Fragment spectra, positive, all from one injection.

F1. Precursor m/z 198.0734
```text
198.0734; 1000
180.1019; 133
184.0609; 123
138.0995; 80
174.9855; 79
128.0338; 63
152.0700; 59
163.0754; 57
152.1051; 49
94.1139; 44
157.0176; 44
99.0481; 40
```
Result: Ion formula probably C7H13NNaO4+. This spectrum alone may not be enough to confirm it. RT = 1.6 min

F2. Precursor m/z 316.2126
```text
216.1232; 1000 "C10H18NO4+"
316.2120; 883 "C16H30NO5+ precursor"
159.0653; 278 "C7H11O4+"
176.0918; 248 "C7H14NO4+"
99.0441; 70 "C5H7O2+"
115.0390; 65 "C5H7O3+"
102.0914; 63 "C5H12NO+"
85.0649; 58 "C5H9O+"
84.0808; 48 "C5H10N+"
123.1169; 37
87.0442; 32
144.0657; 30
81.0700; 20
```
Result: Tentatively COC(=O)CCC(=O)OCCN1C(C)(C)CC(O)CC1(C)C (C16H29NO5, [M+H]+). Confidence 0.66. RT = 1.3 min.
Possible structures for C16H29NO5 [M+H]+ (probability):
  COC(=O)CCC(=O)OCCN1C(C)(C)CC(O)CC1(C)C (0.66)
  C=C(CC(=O)OC)OOCCN1C(C)(C)CC(O)CC1(C)C (0.06)
  COC(=O)CCC(=O)OCCN1C(C)(C)CCC(O)C1(C)C (0.03)
  not listed (0.25)

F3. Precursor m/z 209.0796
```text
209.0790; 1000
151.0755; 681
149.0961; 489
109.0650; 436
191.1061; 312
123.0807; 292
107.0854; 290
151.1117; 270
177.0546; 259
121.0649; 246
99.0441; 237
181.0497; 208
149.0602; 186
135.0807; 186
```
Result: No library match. Formula: undetermined. Fragments with one fitting formula: 149.0961 C10H13O+, 135.0807 C9H11O+, 123.0807 C8H11O+, 121.0649 C8H9O+, 109.0650 C7H9O+, 107.0854 C8H11+, 99.0441 C5H7O2+. RT = 1.1 min

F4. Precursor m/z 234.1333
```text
174.1488; 1000
156.1384; 936 "C9H18NO+ (CH2O4 lost)"
216.1595; 245
132.0658; 144 "C5H10NO3+"
95.0856; 123 "C7H11+"
112.1121; 77 "C7H14N+"
198.1493; 73
216.1394; 55
172.1698; 41
155.1264; 39
160.1329; 35
137.0962; 33
88.0754; 32
173.1365; 30
```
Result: Ion formula probably C10H20NO5+. Another ion of the same compound would help confirm this. Confidence 0.79. RT = 1.9 min

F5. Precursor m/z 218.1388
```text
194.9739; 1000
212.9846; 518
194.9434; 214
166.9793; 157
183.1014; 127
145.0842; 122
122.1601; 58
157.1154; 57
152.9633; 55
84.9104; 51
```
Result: Ion formula probably C10H20NO4+. A better scan would help confirm this. Much of the strong signal is not assigned to this ion. RT = 1.7 min

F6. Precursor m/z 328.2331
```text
89.0598; 1000 "C4H9O2+"
283.1751; 822 "C12H27O7+ (C2H7N lost)"
133.0858; 615 "C6H13O3+"
177.1121; 234 "C8H17O4+"
195.1233; 68 "C8H19O5+"
239.1486; 49 "C10H23O6+ (C4H11NO lost)"
328.2330; 43 "C14H34NO7+ precursor"
310.1703; 42
99.0441; 42 "C5H7O2+"
87.0444; 39
118.9906; 27
98.0595; 25
```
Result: Tentatively CCOCCOCCOCCOCCOCCOCCO (C14H30O7, [M+NH4]+). Confidence 0.63. RT = 1.8 min.
Possible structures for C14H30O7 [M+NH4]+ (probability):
  CCOCCOCCOCCOCCOCCOCCO (0.63)
  not listed (0.37)

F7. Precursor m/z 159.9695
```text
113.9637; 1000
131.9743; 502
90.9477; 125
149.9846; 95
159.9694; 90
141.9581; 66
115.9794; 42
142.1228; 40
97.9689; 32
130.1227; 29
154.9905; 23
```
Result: Likely inorganic or metal-containing ion. Confidence 0.80. RT = 1.2 min

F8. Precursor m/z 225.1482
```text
99.0440; 1000 "C5H7O2+"
207.1001; 875
95.0492; 781 "C6H7O+"
123.0803; 781 "C8H11O+"
149.0960; 671 "C10H13O+ (C3H8O2 lost)"
207.1367; 657
107.0853; 585 "C8H11+"
111.0804; 580 "C7H11O+"
121.1009; 577 "C9H13+"
109.0650; 380 "C7H9O+"
119.0858; 350 "C9H11+"
147.1171; 308 "C11H15+ (C2H6O3 lost)"
165.0912; 306 "C10H13O2+ (C3H8O lost)"
95.0857; 301 "C7H11+"
```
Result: Likely formula C13H20O3 ([M+H]+, ion C13H21O3+). Confidence 0.75. RT = 1.6 min

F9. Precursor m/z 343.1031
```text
181.0494; 1000 "C9H9O4+"
81.0336; 144 "C5H5O+"
325.0919; 103 "C15H17O8+ (H2O lost)"
140.0467; 94
109.0284; 76 "C6H5O2+"
155.0701; 56 "C8H11O3+"
85.0284; 37
171.0652; 35
199.0599; 30
```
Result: Tentatively COc1cc(C(=O)OCC2OC(O)C(O)C(O)C2O)cc(OC)c1O or a related isomer (C15H20O10, [M+H-H2O]+). Confidence 0.59. RT = 1.5 min.
Possible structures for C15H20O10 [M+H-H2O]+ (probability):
  COc1cc(C(=O)OCC2OC(O)C(O)C(O)C2O)cc(OC)c1O (0.59)
  Benzoic acid + 1O, 2MeO, O-Hex, COc1cc(C(=O)OC2OC(CO)C(O)C(O)C2O)cc(OC)c1O (0.05)
  not listed (0.36)

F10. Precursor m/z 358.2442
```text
83.0493; 1000 "C5H7O+"
313.1861; 551 "C13H29O8+ (C2H7N lost)"
127.0753; 527 "C7H11O2+"
89.0600; 137 "C4H9O2+"
101.0598; 123 "C5H9O2+"
87.0442; 113 "C4H7O2+"
295.1737; 110
146.0813; 98
159.1017; 90 "C8H15O3+"
171.1009; 89 "C9H15O3+"
133.0863; 76 "C6H13O3+"
107.0705; 73 "C4H11O3+"
145.0865; 72 "C7H13O3+"
115.0757; 58 "C6H11O2+"
```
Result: Ion formula probably C15H36NO8+. Confidence 0.51. RT = 1.2 min

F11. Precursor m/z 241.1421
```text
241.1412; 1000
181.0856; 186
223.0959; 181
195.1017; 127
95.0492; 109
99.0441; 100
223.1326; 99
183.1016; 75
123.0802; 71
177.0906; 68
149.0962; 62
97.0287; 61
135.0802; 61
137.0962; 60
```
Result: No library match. Formula: undetermined. Losses from the precursor: H2O to 223.1326. Fragments with one fitting formula: 149.0962 C10H13O+, 137.0962 C9H13O+, 135.0802 C9H11O+, 123.0802 C8H11O+, 99.0441 C5H7O2+, 97.0287 C5H5O2+, 95.0492 C6H7O+. RT = 1.6 min

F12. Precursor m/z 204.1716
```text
144.1383; 1000 "C8H18NO+ (CH4N2O lost)"
112.0868; 540 "C5H10N3+ (C4H12O2 lost)"
142.0865; 172
81.0703; 152 "C6H9+"
158.1290; 103 "C7H16N3O+ (C2H6O lost)"
99.0803; 84 "C6H11O+"
87.1027; 35
```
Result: Ion formula probably C9H22N3O2+. A better scan would help confirm this. Confidence 0.70. RT = 1.8 min.
Possible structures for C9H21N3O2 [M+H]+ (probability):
  2-(4,4-diethoxybutyl)guanidine, CCOC(CCCN=C(N)N)OCC (0.26)
  not listed (0.74)

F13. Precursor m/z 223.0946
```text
223.0943; 1000 "C10H16NaO4+ precursor"
95.0491; 129 "C6H7O+"
205.1221; 117
163.1118; 100
165.0906; 95 "C10H13O2+ (H3NaO2 lost)"
99.0441; 94 "C5H7O2+"
177.0915; 90
123.0804; 72 "C8H11O+"
163.0751; 70 "C10H11O2+ (H5NaO2 lost)"
109.0649; 70 "C7H9O+"
135.0805; 69 "C9H11O+ (CH5NaO3 lost)"
149.0958; 67 "C10H13O+ (H3NaO3 lost)"
205.0850; 63
107.0854; 61 "C8H11+"
```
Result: Ion formula probably C10H16NaO4+. Confidence 0.68. RT = 1.9 min

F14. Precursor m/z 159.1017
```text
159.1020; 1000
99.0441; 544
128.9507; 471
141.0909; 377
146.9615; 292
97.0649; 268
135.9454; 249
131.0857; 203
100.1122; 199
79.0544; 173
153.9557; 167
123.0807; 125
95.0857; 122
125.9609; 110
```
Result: Likely formula C8H14O3 ([M+H]+, ion C8H15O3+). RT = 1.2 min

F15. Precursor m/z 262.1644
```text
200.1645; 1000 "C11H22NO2+ (CH2O3 lost)"
218.1747; 285 "C11H24NO3+ (CO2 lost)"
88.0757; 280 "C4H10NO+"
86.0602; 168 "C4H8NO+"
77.0646; 105
```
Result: Ion formula probably C12H24NO5+. A better scan would help confirm this. Confidence 0.75. RT = 1.9 min

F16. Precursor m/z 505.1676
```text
203.0526; 1000 "C6H12NaO6+"
505.1681; 757 "C23H30NaO11+ precursor"
137.0598; 194 "C8H9O2+"
325.1047; 194 "C17H18NaO5+"
294.0866; 38
```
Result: Tentatively Hovetrichoside A, COc1cc(C(CO)C(OC2OC(CO)C(O)C(O)C2O)c2ccc(O)c(OC)c2)ccc1O or a related isomer (C23H30O11, [M+Na]+). Confidence 0.61. RT = 1.9 min.
Possible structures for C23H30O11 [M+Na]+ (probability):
  Hovetrichoside A, COc1cc(C(CO)C(OC2OC(CO)C(O)C(O)C2O)c2ccc(O)c(OC)c2)ccc1O (0.61)
  not listed (0.39)

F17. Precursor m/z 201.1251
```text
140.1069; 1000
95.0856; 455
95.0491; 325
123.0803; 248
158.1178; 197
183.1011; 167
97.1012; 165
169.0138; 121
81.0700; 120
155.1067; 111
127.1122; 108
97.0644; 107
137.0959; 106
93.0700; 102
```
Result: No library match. Formula: undetermined. Fragments with one fitting formula: 158.1178 C8H16NO2+, 155.1067 C9H15O2+, 140.1069 C8H14NO+, 137.0959 C9H13O+, 127.1122 C8H15O+, 123.0803 C8H11O+, 97.1012 C7H13+, 95.0856 C7H11+, 95.0491 C6H7O+, 93.0700 C7H9+, 81.0700 C6H9+. RT = 1.9 min

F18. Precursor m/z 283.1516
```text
283.1517; 1000 "C13H24NaO5+ precursor"
83.0493; 559 "C5H7O+"
255.0311; 218
101.0597; 100 "C5H9O2+"
183.0101; 81
225.1103; 79 "C10H18NaO4+ (C3H6O lost)"
127.0755; 64 "C7H11O2+"
142.9792; 53
141.0910; 52 "C8H13O2+"
87.0441; 50 "C4H7O2+"
109.0651; 44 "C7H9O+"
89.0598; 40 "C4H9O2+"
113.0598; 34 "C6H9O2+"
273.0432; 34
```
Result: Likely formula C13H24O5 ([M+Na]+, ion C13H24NaO5+). Confidence 0.73. RT = 1.4 min

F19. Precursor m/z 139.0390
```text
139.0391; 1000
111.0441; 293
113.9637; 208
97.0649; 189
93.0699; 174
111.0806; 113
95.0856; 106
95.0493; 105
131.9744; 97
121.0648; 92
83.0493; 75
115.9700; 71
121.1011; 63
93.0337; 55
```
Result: Ion formula C7H7O3+; adduct and structure open. RT = 1.4 min

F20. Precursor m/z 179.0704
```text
147.0440; 1000 "C9H7O2+ (CH4O lost)"
119.0492; 449 "C8H7O+ (C2H4O2 lost)"
133.1011; 243
179.0701; 159 "C10H11O3+ precursor"
151.0755; 124 "C9H11O2+ (CO lost)"
161.0791; 117
161.0961; 101
151.1118; 101
105.0699; 101 "C8H9+ (C2H2O3 lost)"
119.0855; 99
91.0543; 88 "C7H7+ (C3H4O3 lost)"
137.0963; 70
133.0650; 61 "C9H9O+ (CH2O2 lost)"
109.0648; 53 "C7H9O+ (C3H2O2 lost)"
```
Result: Tentatively Methyl 4-hydroxycinnamate, COC(=O)C=Cc1ccc(O)cc1 or a related isomer (C10H10O3, [M+H]+). Confidence 0.54. RT = 1.8 min.
Possible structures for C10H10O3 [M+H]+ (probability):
  Methyl 4-hydroxycinnamate, COC(=O)C=Cc1ccc(O)cc1 (0.34)
  Coniferyl aldehyde, COc1cc(C=CC=O)ccc1O (0.07)
  not listed (0.59)

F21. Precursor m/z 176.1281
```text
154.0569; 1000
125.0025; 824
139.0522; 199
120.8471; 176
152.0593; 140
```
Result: Ion formula probably C8H18NO3+. RT = 1.2 min

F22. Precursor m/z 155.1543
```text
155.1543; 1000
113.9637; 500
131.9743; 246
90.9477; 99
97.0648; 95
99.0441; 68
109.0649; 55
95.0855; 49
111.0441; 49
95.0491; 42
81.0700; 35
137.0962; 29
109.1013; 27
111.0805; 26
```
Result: Ion formula probably C9H19N2+. Another ion of the same compound would help confirm this. RT = 1.3 min

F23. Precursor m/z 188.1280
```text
115.1117; 1000 "C7H15O+ (C2H3NO2 lost)"
142.1227; 800 "C8H16NO+ (CH2O2 lost)"
99.0804; 788 "C6H11O+ (C3H7NO2 lost)"
129.0910; 626 "C7H13O2+ (C2H5NO lost)"
97.1012; 359 "C7H13+ (C2H5NO3 lost)"
128.1069; 169 "C7H14NO+ (C2H4O2 lost)"
188.1281; 136 "C9H18NO3+ precursor"
156.0370; 101
128.0428; 44
160.0842; 42
146.0601; 38
145.0893; 29
103.8807; 28
```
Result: Tentatively 2-amino-4-oxononanoic acid, CCCCCC(=O)CC(N)C(=O)O (C9H17NO3, [M+H]+). Confidence 0.52. RT = 1.6 min.
Possible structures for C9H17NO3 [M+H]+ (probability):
  2-amino-4-oxononanoic acid, CCCCCC(=O)CC(N)C(=O)O (0.52)
  not listed (0.48)

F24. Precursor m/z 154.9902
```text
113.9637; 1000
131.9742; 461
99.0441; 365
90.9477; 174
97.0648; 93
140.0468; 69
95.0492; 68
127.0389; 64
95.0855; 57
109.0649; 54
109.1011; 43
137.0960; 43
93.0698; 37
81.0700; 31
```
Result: Probably not a sample metabolite as such: iron adduct ion, FeC4H7N2O+. Confidence 0.92. RT = 1.6 min

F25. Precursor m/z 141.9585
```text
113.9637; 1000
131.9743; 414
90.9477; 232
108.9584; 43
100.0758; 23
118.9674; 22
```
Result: Likely inorganic or metal-containing ion. Confidence 0.80. RT = 1.7 min

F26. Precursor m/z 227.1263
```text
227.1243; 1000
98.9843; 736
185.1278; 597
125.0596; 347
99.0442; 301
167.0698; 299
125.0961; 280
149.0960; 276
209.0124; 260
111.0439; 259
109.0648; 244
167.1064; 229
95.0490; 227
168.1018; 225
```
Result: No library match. Formula: undetermined. Fragments with one fitting formula: 149.0960 C10H13O+, 125.0961 C8H13O+, 125.0596 C7H9O2+, 111.0439 C6H7O2+, 109.0648 C7H9O+, 99.0442 C5H7O2+, 95.0490 C6H7O+. RT = 1.7 min

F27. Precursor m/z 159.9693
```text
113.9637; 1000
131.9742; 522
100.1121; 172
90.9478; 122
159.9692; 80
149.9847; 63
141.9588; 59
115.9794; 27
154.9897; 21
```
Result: Likely inorganic or metal-containing ion. Confidence 0.80. RT = 1.7 min

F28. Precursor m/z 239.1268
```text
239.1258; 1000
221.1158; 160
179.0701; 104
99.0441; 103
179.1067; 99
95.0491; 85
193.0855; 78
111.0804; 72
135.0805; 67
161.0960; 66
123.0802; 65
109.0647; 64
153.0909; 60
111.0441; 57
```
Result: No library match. Formula: undetermined. Losses from the precursor: H2O to 221.1158, C2H6O to 193.0855, C2H4O2 to 179.1067. Fragments with one fitting formula: 135.0805 C9H11O+, 123.0802 C8H11O+, 111.0804 C7H11O+, 111.0441 C6H7O2+, 109.0647 C7H9O+, 99.0441 C5H7O2+, 95.0491 C6H7O+. RT = 1.9 min

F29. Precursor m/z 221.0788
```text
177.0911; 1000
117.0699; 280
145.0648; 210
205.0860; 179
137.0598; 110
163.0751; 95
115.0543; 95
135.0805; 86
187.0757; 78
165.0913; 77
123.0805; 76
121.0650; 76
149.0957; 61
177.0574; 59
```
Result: Ion formula C10H14NaO4+; adduct and structure open. Another ion of the same compound would help confirm this. RT = 1.3 min

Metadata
Organism listed for the study: Homo sapiens
Acquired on: Q Exactive
Study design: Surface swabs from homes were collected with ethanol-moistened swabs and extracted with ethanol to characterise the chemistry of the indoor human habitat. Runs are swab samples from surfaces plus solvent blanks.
Setting: house
Material: surface swab
Extract: ethanol
Data set: Homechem LCMS data
Accession: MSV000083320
